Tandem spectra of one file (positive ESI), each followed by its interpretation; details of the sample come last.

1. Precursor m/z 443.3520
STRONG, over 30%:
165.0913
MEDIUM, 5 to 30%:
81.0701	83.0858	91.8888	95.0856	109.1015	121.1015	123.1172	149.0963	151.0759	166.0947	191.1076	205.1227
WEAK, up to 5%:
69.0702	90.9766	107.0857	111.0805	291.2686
C29H47O3+; most likely C29H46O3 as [M+H]+. No structure assigned. Confidence 0.70. Elutes at 5.1 min.
Possible structures for C29H46O3 [M+H]+ (probability): CC(C)=CCCC(C)=CCCC(C)=CCCC(C)(O)CCc1c(C)c(O)c(C)c(C)c1O 17%; CC(C)=CCCC(C)=CCCC(C)=CCCC(C)(O)CCc1c(C)c(C)c(O)c(O)c1C 12%; CC(=CCCC(C)=CCCC(C)CCCC1(C)CCc2c(C)c(O)c(C)c(C)c2O1)CO (in silico) 3%; something else 68%
Peaks: 69.0702 C5H9+; 81.0701 C6H9+; 83.0858 C6H11+; 95.0856 C7H11+; 109.1015 C8H13+; 121.1015 C9H13+; 123.1172 C9H15+; 149.0963 C10H13O+; 151.0759 C9H11O2+; 165.0913 C10H13O2+; 191.1076 C12H15O2+; 205.1227 C13H17O2+

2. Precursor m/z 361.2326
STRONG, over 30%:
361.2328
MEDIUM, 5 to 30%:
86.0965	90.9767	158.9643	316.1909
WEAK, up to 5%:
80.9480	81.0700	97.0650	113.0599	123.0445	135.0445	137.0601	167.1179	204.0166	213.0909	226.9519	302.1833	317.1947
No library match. Formula: undetermined. Fragments with one fitting formula: 167.1179 C9H15N2O+, 137.0601 C8H9O2+, 123.0445 C7H7O2+, 113.0599 C6H9O2+, 97.0650 C6H9O+, 86.0965 C5H12N+, 81.0700 C6H9+. Commonly read as 86.0965 (leucine or isoleucine immonium), though other structures fit. Elutes at 5.1 min.

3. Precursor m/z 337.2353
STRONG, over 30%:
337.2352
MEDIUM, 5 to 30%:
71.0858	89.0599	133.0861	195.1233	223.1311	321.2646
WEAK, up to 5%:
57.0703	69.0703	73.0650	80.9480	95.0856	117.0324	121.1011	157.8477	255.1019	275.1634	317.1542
Tentative composition C18H34NaO4+. A better scan would help confirm this. Confidence 0.79. Elutes at 5.1 min.
Peaks: 57.0703 C4H9+; 69.0703 C5H9+; 71.0858 C5H11+; 73.0650 C4H9O+; 95.0856 C7H11+; 121.1011 C9H13+; 223.1311 C11H20NaO3+ loss of C7H14O; 337.2352 C18H34NaO4+ precursor

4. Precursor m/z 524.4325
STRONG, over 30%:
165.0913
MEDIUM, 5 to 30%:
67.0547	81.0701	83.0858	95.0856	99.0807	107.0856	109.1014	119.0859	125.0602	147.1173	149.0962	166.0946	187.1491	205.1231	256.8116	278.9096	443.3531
C31H58NO5+; most likely C31H54O5 as [M+NH4]+. No structure assigned. Confidence 0.74. Elutes at 5.1 min.
Peaks: 67.0547 C5H7+; 81.0701 C6H9+; 83.0858 C6H11+; 95.0856 C7H11+; 99.0807 C6H11O+; 107.0856 C8H11+; 109.1014 C8H13+; 119.0859 C9H11+; 125.0602 C7H9O2+; 147.1173 C11H15+; 149.0962 C10H13O+; 165.0913 C10H13O2+; 187.1491 C14H19+; 205.1231 C13H17O2+; 443.3531 C29H47O3+ loss of C2H11NO2

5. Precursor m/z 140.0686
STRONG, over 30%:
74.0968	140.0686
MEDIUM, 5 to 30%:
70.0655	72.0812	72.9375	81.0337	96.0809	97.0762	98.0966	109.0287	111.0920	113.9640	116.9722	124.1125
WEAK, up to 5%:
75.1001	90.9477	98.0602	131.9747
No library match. Formula: undetermined. Fragments with one fitting formula: 98.0602 C5H8NO+, 72.0812 C4H10N+, 70.0655 C4H8N+. Commonly read as 70.0655 (proline immonium), though other structures fit. Elutes at 5.1 min.

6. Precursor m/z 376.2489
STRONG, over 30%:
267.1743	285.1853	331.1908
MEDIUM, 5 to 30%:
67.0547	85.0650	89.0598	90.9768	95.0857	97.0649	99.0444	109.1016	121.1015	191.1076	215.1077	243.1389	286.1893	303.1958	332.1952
C22H34NO4+; most likely C22H30O4 as [M+NH4]+. No structure assigned. Confidence 0.84. Elutes at 5.1 min.
Peaks: 67.0547 C5H7+; 85.0650 C5H9O+; 95.0857 C7H11+; 97.0649 C6H9O+; 99.0444 C5H7O2+; 109.1016 C8H13+; 121.1015 C9H13+; 191.1076 C12H15O2+ loss of C10H19NO2; 215.1077 C14H15O2+ loss of C8H19NO2; 243.1389 C16H19O2+ loss of C6H15NO2; 267.1743 C19H23O+ loss of C3H11NO3; 285.1853 C19H25O2+ loss of C3H9NO2; 303.1958 C19H27O3+ loss of C3H7NO; 331.1908 C20H27O4+ loss of C2H7N

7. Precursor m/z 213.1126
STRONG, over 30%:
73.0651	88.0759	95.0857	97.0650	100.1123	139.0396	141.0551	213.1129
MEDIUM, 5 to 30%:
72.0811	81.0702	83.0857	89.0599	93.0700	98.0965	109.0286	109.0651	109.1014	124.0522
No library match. Formula: undetermined. Losses from the precursor: C5H8O4 to 81.0702. Fragments with one fitting formula: 141.0551 C7H9O3+, 139.0396 C7H7O3+, 109.1014 C8H13+, 109.0651 C7H9O+, 109.0286 C6H5O2+, 97.0650 C6H9O+, 95.0857 C7H11+, 93.0700 C7H9+, 89.0599 C4H9O2+, 88.0759 C4H10NO+, 83.0857 C6H11+, 81.0702 C6H9+, 73.0651 C4H9O+, 72.0811 C4H10N+. Commonly read as 89.0599 (polyethylene glycol unit), though other structures fit. Elutes at 5.1 min.

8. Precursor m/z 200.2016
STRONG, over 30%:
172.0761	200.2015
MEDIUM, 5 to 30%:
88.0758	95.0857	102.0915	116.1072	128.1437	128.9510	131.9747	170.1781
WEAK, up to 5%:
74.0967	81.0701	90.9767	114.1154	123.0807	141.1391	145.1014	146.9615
Tentative composition C12H26NO+. Elutes at 5.1 min.

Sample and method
Sample origin: Homo sapiens
Mass spectrometer: Q Exactive
Preparation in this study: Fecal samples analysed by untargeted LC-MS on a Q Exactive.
Material: feces
Clinical group: inflammatory bowel disease
Title: IBD Stool Samples Metabolomics
Accession: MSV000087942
